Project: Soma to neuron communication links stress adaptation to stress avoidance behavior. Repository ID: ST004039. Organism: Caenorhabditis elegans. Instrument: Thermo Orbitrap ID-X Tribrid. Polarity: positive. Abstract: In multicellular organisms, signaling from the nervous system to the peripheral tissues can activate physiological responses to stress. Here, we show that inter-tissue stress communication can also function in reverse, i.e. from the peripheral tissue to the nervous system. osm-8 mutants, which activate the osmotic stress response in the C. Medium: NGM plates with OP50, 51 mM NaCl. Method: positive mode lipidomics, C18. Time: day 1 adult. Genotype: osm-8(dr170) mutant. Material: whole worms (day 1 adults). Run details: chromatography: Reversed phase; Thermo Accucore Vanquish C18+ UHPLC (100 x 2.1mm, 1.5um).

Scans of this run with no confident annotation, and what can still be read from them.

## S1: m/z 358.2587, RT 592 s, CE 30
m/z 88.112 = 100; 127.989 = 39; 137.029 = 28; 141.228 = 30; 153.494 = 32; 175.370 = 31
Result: Best ion formula, uncertain: C19H36NO5+. This ion alone may not settle the call. Some main peaks are unassigned, so the spectrum may be mixed. The spectrum may be mixed.

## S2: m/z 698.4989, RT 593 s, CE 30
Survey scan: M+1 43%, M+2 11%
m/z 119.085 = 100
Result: Best ion formula, uncertain: C42H68NO7+. A better scan would help confirm this. (p = 0.83).
Fragment ions: m/z 119.085 C9H11+

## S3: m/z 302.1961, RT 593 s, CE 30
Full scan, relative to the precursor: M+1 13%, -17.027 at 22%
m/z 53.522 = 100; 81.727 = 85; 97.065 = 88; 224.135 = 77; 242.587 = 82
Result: Best ion formula, uncertain: C15H28NO5+. A better scan would help confirm this. Some main peaks are unassigned, so the spectrum may be mixed.

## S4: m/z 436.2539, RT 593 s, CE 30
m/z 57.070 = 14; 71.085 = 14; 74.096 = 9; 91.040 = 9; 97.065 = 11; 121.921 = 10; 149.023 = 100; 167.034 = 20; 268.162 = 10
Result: Low-mass fragments fit 97.065 C6H9O+, 74.096 C4H12N+, 71.085 C5H11+, 57.070 C4H9+. The spectrum may be mixed.

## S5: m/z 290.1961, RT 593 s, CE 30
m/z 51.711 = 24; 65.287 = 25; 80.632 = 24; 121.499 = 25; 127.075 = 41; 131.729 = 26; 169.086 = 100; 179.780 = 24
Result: Best ion formula, uncertain: C14H28NO5+. Some main peaks are unassigned, so the spectrum may be mixed. The spectrum may be mixed.

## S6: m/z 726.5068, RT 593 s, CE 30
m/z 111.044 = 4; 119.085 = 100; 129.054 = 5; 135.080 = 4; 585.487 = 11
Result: Best ion formula, uncertain: C40H73NO8P+. (p = 0.76) The spectrum may be mixed.
Fragment ions: m/z 119.085 C9H11+; m/z 129.054 C6H9O3+; m/z 135.080 C9H11O+; m/z 585.487 C38H65O4+ loss of C2H8NO4P

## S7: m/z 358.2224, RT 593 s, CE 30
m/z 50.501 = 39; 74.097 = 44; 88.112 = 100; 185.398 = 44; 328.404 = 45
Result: Best ion formula, uncertain: C18H32NO6+. This ion alone may not settle the call. (p = 0.68) The spectrum may be mixed.
Fragment ions: m/z 74.097 C4H12N+; m/z 88.112 C5H14N+

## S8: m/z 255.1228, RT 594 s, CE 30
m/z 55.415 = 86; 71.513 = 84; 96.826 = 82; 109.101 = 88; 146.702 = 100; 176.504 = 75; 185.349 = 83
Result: Best ion formula, uncertain: C13H19O5+. This ion alone may not settle the call. Some main peaks are unassigned, so the spectrum may be mixed. The spectrum may be mixed.

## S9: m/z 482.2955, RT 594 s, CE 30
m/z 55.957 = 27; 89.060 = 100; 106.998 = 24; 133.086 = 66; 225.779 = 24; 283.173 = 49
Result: Best ion formula, uncertain: C22H44NO10+. (p = 0.71) The spectrum may be mixed.
Fragment ions: m/z 89.060 C4H9O2+; m/z 106.998 C2H3O5+; m/z 133.086 C6H13O3+

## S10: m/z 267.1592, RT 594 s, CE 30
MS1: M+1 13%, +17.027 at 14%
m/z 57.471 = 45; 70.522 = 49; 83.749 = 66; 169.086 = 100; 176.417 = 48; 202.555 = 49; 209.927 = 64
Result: The ion is C15H23O4+. A better scan would help confirm this. Some main peaks are unassigned, so the spectrum may be mixed.

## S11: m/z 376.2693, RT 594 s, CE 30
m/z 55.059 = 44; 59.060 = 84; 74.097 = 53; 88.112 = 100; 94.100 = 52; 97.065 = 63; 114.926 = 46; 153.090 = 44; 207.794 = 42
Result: Best ion formula, uncertain: C19H38NO6+. A better scan would help confirm this. Some main peaks are unassigned, so the spectrum may be mixed. The spectrum may be mixed.

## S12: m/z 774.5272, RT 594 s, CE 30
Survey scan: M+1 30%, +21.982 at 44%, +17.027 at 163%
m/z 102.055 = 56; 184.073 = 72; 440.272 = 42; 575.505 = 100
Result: C41H77NO10P+; most likely C41H76NO10P as [M+H]+. No structure assigned. (p = 0.72).
Fragment ions: m/z 102.055 C4H8NO2+; m/z 184.073 C5H15NO4P+; m/z 575.505 C40H65NO+•
Chance of each structure for C41H76NO10P [M+H]+: CCCCCC=CCC=CCCCCCCCC(=O)OC(COC(=O)CCCCCCCCCCCCCCC)COP(=O)(O)OCCNCC(=O)O: 0.17; something else: 0.83

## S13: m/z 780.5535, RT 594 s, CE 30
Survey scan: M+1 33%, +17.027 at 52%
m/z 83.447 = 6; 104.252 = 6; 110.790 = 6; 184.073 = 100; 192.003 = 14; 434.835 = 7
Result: C44H79NO8P+; most likely C44H78NO8P as [M+H]+. No structure assigned. (p = 0.89).
Fragment ions: m/z 184.073 C5H15NO4P+

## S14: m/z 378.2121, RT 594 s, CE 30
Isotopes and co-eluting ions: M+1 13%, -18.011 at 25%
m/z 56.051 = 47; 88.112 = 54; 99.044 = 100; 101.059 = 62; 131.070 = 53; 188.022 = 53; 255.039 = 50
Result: Best ion formula, uncertain: C17H32NO8+. A better scan would help confirm this. (p = 0.71).
Fragment ions: m/z 88.112 C5H14N+; m/z 99.044 C5H7O2+; m/z 101.059 C5H9O2+; m/z 131.070 C6H11O3+

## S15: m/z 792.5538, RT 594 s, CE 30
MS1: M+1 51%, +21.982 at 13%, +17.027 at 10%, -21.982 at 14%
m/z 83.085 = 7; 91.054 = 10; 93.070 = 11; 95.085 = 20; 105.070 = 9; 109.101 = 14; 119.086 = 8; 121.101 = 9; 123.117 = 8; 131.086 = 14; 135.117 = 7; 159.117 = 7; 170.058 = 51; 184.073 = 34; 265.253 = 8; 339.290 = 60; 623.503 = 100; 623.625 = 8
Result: C45H79NO8P+; most likely C45H78NO8P as [M+H]+. No structure assigned. (p = 0.99).
Fragment ions: m/z 83.085 C6H11+; m/z 91.054 C7H7+; m/z 93.070 C7H9+; m/z 95.085 C7H11+; m/z 105.070 C8H9+; m/z 109.101 C8H13+; m/z 119.086 C9H11+; m/z 121.101 C9H13+; m/z 123.117 C9H15+; m/z 131.086 C10H11+; m/z 135.117 C10H15+; m/z 159.117 C12H15+; m/z 170.058 C4H13NO4P+; m/z 184.073 C5H15NO4P+; m/z 623.503 C41H67O4+ loss of C4H12NO4P
Chance of each structure for C45H78NO8P [M+H]+: PE-NMe2(20:5(5Z,8Z,11Z,14Z,17Z)/18:1(9Z)), CCC=CCC=CCC=CCC=CCC=CCCCC(=O)OCC(COP(=O)(O)OCCN(C)C)OC(=O)CCCCCCCC=CCCCCCCCC: 0.07; PE-NMe2(18:1(9Z)/20:5(5Z,8Z,11Z,14Z,17Z)), CCC=CCC=CCC=CCC=CCC=CCCCC(=O)OC(COC(=O)CCCCCCCC=CCCCCCCCC)COP(=O)(O)OCCN(C)C: 0.05; something else: 0.88
